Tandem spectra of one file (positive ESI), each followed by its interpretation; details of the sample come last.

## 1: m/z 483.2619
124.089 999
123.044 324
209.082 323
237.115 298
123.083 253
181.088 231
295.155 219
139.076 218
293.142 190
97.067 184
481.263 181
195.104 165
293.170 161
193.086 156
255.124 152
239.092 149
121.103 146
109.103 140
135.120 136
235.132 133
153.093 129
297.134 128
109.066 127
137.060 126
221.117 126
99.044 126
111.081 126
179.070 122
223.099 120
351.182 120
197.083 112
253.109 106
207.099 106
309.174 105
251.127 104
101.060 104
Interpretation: Low-mass fragments fit 121.103 C9H13+, 109.103 C8H13+. RT = 11.8 min

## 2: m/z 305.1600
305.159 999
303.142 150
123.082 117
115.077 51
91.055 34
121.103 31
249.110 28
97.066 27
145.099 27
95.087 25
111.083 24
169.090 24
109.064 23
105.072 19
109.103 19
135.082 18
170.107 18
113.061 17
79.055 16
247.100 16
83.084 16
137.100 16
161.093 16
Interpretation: Low-mass fragments fit 109.103 C8H13+, 95.087 C7H11+, 83.084 C6H11+, 79.055 C6H7+. RT = 11.0 min

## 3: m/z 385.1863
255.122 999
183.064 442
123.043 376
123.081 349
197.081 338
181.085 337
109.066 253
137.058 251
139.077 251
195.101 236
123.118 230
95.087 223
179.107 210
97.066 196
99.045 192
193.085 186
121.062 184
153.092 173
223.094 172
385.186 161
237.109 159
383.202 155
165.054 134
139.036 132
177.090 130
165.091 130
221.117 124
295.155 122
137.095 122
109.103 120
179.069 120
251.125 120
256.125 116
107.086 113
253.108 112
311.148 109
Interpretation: Low-mass fragments fit 123.118 C9H15+, 109.103 C8H13+. Formula candidates: C19H29O8+ 0.45; C20H25N4O4+ 0.17. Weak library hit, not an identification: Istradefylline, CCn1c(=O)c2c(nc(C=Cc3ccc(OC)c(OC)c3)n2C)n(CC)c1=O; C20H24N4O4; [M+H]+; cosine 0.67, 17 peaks. RT = 10.5 min

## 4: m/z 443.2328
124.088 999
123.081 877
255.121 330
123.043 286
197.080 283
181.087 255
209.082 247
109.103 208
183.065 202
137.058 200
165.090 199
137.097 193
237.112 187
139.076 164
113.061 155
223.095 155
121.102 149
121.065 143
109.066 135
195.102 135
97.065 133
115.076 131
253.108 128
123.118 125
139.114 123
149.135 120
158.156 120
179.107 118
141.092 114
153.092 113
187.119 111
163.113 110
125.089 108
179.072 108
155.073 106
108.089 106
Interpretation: Low-mass fragments fit 123.118 C9H15+, 121.102 C9H13+, 113.061 C6H9O2+, 109.103 C8H13+, 109.066 C7H9O+. RT = 11.6 min

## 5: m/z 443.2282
124.088 999
123.081 688 C8H11O+
123.043 686 C7H7O2+
137.059 364 C8H9O2+
255.122 360 C13H19O5+
237.111 355 C13H17O4+
97.067 320
195.100 281 C11H15O3+
193.086 272 C11H13O3+
443.228 261 precursor
251.127 260 C14H19O4+
139.074 251 C8H11O2+
111.081 245 C7H11O+
99.045 239 C5H7O2+
179.107 233 C11H15O2+
121.102 229 C9H13+
181.085 222 C10H13O3+
165.093 208
165.053 181 C9H9O3+
197.079 180 C10H13O4+
183.066 175 C9H11O4+
125.094 160
235.131 155 C14H19O3+
113.059 153 C6H9O2+
123.118 151 C9H15+
153.092 150 C9H13O2+
311.147 150 C16H23O6+
177.090 147 C11H13O2+
101.062 145
109.103 145
179.067 144
223.095 140 C12H15O4+
137.098 136
107.085 134 C8H11+
253.109 122 C13H17O5+
209.081 121 C11H13O4+
Interpretation: Ion formula probably C22H35O9+. This spectrum alone may not be enough to confirm it. Confidence 0.55. RT = 10.8 min

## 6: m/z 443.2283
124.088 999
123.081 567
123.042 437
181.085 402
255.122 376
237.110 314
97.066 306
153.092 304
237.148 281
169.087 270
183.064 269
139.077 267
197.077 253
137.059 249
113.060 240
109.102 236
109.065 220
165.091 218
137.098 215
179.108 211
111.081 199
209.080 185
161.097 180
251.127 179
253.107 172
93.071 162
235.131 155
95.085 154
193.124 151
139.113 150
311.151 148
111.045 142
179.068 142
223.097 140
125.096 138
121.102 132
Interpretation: Formula candidates: C22H35O9+ 0.57. The first would be C22H34O9 as [M+H]+. If C22H35O9+: peaks explained: 311.151 C16H23O6+, 255.122 C13H19O5+, 253.107 C13H17O5+, 251.127 C14H19O4+, 237.148 C14H21O3+, 237.110 C13H17O4+, 235.131 C14H19O3+, 223.097 C12H15O4+, 209.080 C11H13O4+, 193.124 C12H17O2+, 183.064 C9H11O4+, 181.085 C10H13O3+, 179.108 C11H15O2+, 179.068 C10H11O3+, 169.087 C9H13O3+, 165.091 C10H13O2+, 161.097 C11H13O+, 153.092 C9H13O2+, 139.113 C9H15O+, 139.077 C8H11O2+, 137.059 C8H9O2+, 125.096 C8H13O+, 123.081 C8H11O+, 123.042 C7H7O2+, 121.102 C9H13+, 113.060 C6H9O2+, 111.081 C7H11O+, 111.045 C6H7O2+, 109.102 C8H13+, 109.065 C7H9O+, 97.066 C6H9O+, 95.085 C7H11+, 93.071 C7H9+. RT = 11.0 min

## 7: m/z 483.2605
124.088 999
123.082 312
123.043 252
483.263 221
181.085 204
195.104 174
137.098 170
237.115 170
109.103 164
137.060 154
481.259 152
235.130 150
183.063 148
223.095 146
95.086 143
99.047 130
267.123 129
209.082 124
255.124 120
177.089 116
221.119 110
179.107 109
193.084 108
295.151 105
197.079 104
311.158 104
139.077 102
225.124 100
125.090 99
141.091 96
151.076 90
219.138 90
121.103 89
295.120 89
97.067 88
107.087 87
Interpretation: Low-mass fragments fit 137.098 C9H13O+, 123.082 C8H11O+, 107.087 C8H11+, 95.086 C7H11+. RT = 11.2 min

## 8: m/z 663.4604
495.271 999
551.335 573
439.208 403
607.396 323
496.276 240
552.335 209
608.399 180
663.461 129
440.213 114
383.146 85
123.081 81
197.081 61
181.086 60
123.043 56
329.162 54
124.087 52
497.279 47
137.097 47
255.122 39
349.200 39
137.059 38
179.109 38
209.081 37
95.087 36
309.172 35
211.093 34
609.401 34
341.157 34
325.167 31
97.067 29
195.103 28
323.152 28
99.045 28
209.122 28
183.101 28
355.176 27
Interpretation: Ion formula probably C42H64O4P+. A better scan would help confirm this. Some main peaks are unassigned, so the spectrum may be mixed. RT = 11.5 min

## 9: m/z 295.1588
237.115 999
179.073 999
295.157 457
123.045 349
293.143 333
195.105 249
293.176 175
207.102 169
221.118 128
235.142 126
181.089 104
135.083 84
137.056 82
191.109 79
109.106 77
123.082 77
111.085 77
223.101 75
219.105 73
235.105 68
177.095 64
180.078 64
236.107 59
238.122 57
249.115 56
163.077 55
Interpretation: Low-mass fragments fit 123.082 C8H11O+. Formula candidates: C13H27O5S+ 0.09. RT = 12.4 min

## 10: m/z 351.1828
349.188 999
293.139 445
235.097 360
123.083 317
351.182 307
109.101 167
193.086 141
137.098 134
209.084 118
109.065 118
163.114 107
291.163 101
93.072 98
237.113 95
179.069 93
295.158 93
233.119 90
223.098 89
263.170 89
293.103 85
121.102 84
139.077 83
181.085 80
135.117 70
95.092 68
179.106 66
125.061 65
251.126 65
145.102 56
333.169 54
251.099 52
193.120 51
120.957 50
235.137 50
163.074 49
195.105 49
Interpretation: Ion formula probably C19H27O6+. This spectrum alone may not be enough to confirm it. Some main peaks are unassigned, so the spectrum may be mixed. RT = 11.9 min

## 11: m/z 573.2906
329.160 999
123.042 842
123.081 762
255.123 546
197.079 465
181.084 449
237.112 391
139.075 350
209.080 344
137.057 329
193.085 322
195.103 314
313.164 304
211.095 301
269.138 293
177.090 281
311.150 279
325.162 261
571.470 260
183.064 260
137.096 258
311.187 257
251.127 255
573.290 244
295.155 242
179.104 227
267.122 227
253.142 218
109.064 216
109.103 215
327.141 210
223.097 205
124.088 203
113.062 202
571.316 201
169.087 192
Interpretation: Formula candidates: C28H45O12+ 0.27. RT = 10.5 min

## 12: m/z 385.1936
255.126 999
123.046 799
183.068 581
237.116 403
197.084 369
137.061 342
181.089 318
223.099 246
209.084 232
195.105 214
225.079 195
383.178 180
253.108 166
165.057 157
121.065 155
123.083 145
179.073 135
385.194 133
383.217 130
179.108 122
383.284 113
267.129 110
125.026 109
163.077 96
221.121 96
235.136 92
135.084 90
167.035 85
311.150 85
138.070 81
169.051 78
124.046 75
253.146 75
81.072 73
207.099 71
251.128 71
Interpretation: Formula candidates: C22H29N2O2S+ 0.11. RT = 12.6 min

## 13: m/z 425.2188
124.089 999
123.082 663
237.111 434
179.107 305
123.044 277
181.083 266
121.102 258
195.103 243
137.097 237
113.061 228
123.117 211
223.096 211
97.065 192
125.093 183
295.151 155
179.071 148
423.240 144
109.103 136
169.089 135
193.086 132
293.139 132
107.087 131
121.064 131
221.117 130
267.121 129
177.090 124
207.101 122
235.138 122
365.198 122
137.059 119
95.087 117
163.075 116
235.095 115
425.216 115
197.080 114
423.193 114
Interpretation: Mass differences fit C2H4O2 to 365.198. Low-mass fragments fit 123.082 C8H11O+, 121.102 C9H13+, 107.087 C8H11+, 95.087 C7H11+. Formula candidates: C23H29N4O4+ 0.13. RT = 11.2 min

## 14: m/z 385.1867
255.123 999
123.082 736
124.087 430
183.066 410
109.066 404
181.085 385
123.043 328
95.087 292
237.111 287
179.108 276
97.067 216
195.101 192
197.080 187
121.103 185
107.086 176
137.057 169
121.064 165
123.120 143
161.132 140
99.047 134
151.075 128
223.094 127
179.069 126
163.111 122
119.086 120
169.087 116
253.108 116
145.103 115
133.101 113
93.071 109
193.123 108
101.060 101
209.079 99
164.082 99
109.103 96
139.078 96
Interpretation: Low-mass fragments fit 123.082 C8H11O+, 107.086 C8H11+, 95.087 C7H11+, 93.071 C7H9+. Formula candidates: C20H25N4O4+ 0.23. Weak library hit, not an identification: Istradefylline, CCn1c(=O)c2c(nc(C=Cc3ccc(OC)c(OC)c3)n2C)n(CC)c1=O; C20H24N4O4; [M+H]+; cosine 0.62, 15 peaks. RT = 11.0 min

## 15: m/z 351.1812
349.189 999
123.081 741 C8H11O+
293.137 579
351.181 357 precursor
235.096 314 C11H16NaO4+
221.116 246
121.103 215 C9H13+
223.095 211
109.103 206 C8H13+
124.087 196
123.118 178 C9H15+
235.129 176 C12H20NaO3+
181.084 171
209.082 171 C11H13O4+
233.116 165
193.086 163 C11H13O3+
139.077 159
111.046 147
107.087 133 C8H11+
291.156 126 C15H24NaO4+ loss of C2H4O2
179.070 122 C10H11O3+
135.082 114 C9H11O+
119.087 112 C9H11+
195.101 112 C11H15O3+
123.042 96
95.087 96 C7H11+
97.066 95 C6H9O+
179.147 95
109.066 93 C7H9O+
147.086 92
175.146 87
121.068 84
237.112 82
279.163 80
177.129 79 C12H17O+
149.136 77
Interpretation: Ion formula probably C17H28NaO6+. A better scan would help confirm this. Confidence 0.64. RT = 10.9 min

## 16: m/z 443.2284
123.081 999 C8H11O+
124.087 653
181.086 564 C10H13O3+
123.043 518 C7H7O2+
139.076 328 C8H11O2+
237.112 298 C13H17O4+
137.060 271 C8H9O2+
197.080 258 C10H13O4+
235.130 251 C14H19O3+
183.064 242 C9H11O4+
195.100 242 C11H15O3+
443.230 241 precursor
169.087 233 C9H13O3+
255.122 223 C13H19O5+
165.092 222 C10H13O2+
95.087 216 C7H11+
137.098 209
237.150 194 C14H21O3+
159.117 186 C12H15+
223.096 184 C12H15O4+
113.060 181 C6H9O2+
99.045 180 C5H7O2+
97.064 177 C6H9O+
193.086 167 C11H13O3+
121.104 166
177.089 155 C11H13O2+
111.081 153 C7H11O+
179.107 151 C11H15O2+
179.072 150
295.152 149 C16H23O5+
109.104 143
125.024 143 C6H5O3+
163.114 138
107.086 136 C8H11+
121.064 134 C8H9O+
251.128 134 C14H19O4+
Interpretation: Ion formula probably C22H35O9+. This spectrum alone may not be enough to confirm it. Confidence 0.55. RT = 10.9 min

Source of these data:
Organism or sample type: Homo sapiens
MS platform: maXis
Preparation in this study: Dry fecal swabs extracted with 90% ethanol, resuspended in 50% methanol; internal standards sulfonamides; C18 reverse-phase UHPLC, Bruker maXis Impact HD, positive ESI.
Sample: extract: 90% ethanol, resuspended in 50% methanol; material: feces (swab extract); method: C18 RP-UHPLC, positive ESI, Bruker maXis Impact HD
Dataset: feeding study
Accession: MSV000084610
